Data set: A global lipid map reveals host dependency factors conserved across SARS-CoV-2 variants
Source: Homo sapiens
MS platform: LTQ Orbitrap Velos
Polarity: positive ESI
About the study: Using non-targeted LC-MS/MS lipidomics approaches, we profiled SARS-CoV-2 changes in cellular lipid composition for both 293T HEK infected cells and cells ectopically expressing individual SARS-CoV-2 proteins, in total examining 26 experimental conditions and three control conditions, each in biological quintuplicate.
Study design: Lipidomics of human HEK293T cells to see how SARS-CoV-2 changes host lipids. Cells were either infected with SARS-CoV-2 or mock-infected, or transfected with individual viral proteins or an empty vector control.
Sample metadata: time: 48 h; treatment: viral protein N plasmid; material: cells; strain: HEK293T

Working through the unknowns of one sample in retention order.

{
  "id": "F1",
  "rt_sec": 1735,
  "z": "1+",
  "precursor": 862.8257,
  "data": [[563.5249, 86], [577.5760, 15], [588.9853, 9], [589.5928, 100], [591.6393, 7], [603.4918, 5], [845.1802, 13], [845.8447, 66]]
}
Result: Tentative composition C55H108NO5+.

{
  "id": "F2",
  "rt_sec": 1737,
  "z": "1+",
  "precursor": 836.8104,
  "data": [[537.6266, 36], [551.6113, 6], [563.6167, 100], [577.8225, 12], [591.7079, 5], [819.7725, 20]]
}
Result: Tentative composition C53H106NO5+.
Fragment ions: 563.6167 C39H79O+

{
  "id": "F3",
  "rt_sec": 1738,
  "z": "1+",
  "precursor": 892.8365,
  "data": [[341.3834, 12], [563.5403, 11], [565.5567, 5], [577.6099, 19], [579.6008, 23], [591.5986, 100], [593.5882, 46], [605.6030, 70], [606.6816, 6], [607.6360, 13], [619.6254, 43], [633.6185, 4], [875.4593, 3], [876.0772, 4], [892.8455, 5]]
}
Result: Composition C56H110NO6+; not identified further. A better scan would help confirm this.

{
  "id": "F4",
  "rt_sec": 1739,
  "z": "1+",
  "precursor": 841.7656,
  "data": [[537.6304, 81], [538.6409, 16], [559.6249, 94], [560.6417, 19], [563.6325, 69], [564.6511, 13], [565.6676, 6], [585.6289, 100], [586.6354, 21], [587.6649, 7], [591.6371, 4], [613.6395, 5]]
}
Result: Composition C53H102NaO5+; not identified further. Another ion of the same compound would help confirm this.

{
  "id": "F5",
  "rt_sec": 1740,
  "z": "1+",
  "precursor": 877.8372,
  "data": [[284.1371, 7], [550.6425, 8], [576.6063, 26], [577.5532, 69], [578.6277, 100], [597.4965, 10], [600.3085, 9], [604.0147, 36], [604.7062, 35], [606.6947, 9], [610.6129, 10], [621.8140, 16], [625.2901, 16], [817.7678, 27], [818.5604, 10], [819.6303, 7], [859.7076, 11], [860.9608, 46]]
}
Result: Tentative composition C55H109N2O5+. A better scan would help confirm this.

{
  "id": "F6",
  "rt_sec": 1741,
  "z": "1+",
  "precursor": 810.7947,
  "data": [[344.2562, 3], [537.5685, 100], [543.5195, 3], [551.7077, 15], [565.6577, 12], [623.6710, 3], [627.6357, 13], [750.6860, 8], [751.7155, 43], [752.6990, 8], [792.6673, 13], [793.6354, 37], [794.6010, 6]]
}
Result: Tentative composition C51H104NO5+.

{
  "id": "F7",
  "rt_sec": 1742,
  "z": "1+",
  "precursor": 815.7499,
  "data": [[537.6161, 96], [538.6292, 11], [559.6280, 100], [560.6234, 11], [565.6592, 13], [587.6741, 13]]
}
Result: Tentative composition C51H100NaO5+. Another ion of the same compound would help confirm this.

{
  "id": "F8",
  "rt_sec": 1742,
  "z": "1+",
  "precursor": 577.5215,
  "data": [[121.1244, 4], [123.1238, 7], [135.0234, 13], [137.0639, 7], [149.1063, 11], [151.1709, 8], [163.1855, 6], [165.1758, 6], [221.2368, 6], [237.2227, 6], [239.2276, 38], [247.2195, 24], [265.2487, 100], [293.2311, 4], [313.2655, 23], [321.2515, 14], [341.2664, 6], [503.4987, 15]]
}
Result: Tentative composition C37H69O4+. Some main peaks are unassigned, so the spectrum may be mixed.

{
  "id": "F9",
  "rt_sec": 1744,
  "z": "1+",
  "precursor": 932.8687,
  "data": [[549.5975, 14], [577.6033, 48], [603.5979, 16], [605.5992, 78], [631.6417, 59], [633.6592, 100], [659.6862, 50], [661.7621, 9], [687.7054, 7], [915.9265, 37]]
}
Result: Tentative composition C59H114NO6+.

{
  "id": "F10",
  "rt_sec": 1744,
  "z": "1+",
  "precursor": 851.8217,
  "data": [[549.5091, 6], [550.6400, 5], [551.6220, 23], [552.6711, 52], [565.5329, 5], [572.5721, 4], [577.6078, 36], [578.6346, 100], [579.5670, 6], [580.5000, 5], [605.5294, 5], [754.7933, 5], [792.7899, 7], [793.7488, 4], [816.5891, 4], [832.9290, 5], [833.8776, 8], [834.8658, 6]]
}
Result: Tentative composition C53H107N2O5+. A better scan would help confirm this.

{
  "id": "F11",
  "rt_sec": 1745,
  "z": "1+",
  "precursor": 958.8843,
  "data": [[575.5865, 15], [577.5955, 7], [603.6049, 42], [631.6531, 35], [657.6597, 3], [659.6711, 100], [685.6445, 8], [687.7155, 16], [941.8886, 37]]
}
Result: Composition C61H116NO6+; not identified further. A better scan would help confirm this.

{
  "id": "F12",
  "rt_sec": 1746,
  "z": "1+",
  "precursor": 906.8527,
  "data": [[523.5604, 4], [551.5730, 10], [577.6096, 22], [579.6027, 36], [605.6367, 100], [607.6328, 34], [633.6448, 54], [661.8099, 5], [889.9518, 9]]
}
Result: Tentative composition C57H112NO6+. A better scan would help confirm this.

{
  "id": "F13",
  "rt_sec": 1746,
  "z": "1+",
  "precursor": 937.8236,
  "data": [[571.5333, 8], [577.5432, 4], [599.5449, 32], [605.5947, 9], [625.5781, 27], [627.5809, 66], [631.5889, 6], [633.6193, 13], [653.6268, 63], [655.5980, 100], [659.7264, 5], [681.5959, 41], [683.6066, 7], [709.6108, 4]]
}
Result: Composition C59H110NaO6+; not identified further. A better scan would help confirm this.

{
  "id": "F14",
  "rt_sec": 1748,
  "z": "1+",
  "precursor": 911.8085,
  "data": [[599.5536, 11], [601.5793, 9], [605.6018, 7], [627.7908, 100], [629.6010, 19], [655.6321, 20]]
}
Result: Composition C57H108NaO6+; not identified further. A better scan would help confirm this.

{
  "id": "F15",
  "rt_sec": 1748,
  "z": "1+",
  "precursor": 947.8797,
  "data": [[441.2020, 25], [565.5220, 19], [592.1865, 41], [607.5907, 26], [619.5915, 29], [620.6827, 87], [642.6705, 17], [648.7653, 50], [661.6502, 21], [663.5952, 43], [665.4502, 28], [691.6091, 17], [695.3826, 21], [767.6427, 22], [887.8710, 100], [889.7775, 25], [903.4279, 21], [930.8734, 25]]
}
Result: Tentative composition C59H115N2O6+. Another ion of the same compound would help confirm this.
